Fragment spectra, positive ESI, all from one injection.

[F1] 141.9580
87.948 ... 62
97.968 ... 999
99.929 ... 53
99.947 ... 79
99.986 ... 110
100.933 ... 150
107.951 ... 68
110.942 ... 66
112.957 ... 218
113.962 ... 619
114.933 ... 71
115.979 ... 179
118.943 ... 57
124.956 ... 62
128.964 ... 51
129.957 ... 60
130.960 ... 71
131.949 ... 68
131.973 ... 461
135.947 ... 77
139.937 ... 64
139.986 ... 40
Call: Reads as inorganic or metal-containing ion. Confidence 0.80. Retention time: 455 s.

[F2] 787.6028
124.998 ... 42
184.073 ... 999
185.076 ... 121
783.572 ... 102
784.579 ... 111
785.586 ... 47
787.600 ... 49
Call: Composition C44H85NO8P+; not identified further. The selected precursor is its M+1 isotope peak. Confidence 0.91. Retention time: 447 s.

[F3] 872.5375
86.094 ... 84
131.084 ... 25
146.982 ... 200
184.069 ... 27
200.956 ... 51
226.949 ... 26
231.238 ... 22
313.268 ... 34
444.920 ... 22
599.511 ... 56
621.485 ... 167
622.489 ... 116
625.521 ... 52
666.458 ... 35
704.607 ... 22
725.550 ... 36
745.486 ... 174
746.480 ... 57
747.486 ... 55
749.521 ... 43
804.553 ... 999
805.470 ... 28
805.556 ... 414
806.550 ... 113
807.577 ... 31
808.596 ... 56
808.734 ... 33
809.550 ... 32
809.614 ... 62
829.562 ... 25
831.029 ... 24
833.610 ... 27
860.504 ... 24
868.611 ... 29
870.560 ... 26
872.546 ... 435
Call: Best ion formula, uncertain: C47H80NNaO10P+. This ion alone may not settle the call. Confidence 0.58. Retention time: 448 s.
Annotated peaks: 146.982 C2H5NaO4P+ | 872.546 precursor

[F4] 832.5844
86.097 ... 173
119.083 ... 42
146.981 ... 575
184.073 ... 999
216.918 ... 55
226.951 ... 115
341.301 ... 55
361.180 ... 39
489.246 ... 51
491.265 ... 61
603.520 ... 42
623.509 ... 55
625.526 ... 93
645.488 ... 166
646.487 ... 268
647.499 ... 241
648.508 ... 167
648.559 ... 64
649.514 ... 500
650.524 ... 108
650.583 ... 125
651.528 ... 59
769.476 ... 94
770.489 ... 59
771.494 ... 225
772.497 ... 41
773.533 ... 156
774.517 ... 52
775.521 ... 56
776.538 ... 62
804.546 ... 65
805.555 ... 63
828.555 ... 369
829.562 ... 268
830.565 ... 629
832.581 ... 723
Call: C48H83NO8P+; most likely C48H82NO8P as [M+H]+. No structure assigned. Confidence 0.85. Retention time: 448 s.
Annotated peaks: 86.097 C5H12N+ | 645.488 C36H70O7P+ loss of C12H13NO | 646.487 C35H69NO7P+ loss of C13H14O | 775.521 C45H76O8P+ loss of C3H7N | 804.546 C46H79NO8P+ loss of C2H4 | 832.581 precursor

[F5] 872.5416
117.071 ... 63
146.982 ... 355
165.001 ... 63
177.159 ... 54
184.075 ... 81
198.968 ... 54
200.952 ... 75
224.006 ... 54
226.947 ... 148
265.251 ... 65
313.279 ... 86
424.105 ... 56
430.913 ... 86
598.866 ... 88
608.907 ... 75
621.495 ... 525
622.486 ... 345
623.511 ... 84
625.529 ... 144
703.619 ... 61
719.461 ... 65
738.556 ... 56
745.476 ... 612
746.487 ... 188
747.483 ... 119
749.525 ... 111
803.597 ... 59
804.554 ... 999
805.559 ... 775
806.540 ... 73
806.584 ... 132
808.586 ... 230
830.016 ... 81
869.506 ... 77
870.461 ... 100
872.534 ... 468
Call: Best ion formula, uncertain: C47H80NNaO10P+. This ion alone may not settle the call. Confidence 0.58. Retention time: 447 s.
Annotated peaks: 117.071 C9H9+ | 872.534 precursor

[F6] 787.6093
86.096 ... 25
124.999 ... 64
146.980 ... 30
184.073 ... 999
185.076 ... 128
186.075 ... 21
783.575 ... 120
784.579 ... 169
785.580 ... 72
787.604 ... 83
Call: Best ion formula, uncertain: C44H85NO8P+. The selected precursor is its M+1 isotope peak. Confidence 0.79. Retention time: 446 s.

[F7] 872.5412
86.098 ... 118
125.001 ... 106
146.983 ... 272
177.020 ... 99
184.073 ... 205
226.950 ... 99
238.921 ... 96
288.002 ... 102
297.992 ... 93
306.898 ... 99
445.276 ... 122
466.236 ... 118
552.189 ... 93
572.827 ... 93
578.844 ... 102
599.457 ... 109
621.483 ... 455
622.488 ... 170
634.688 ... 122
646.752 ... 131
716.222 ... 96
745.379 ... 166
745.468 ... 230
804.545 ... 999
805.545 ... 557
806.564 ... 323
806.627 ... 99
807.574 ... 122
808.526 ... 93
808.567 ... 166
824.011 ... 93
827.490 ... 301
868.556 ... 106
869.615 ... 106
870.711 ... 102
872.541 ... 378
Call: Best ion formula, uncertain: C47H80NNaO10P+. This ion alone may not settle the call. Confidence 0.59. Retention time: 450 s.
Annotated peaks: 86.098 C5H12N+ | 808.526 C46H76NNaO7P+ loss of CH2O2 + H2O | 827.490 C45H73NaO10P+ loss of C2H7N | 872.541 precursor

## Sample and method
Source: Homo sapiens
Mass spectrometer: maXis
Preparation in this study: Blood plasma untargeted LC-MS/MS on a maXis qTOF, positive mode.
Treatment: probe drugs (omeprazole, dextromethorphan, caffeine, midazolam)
Clinical group: after antibiotics
Time: 060 min after dosing
Method: LC-MS/MS positive mode maXis
Material: blood plasma
Study: INN - Drug Metabolism Blood
Repository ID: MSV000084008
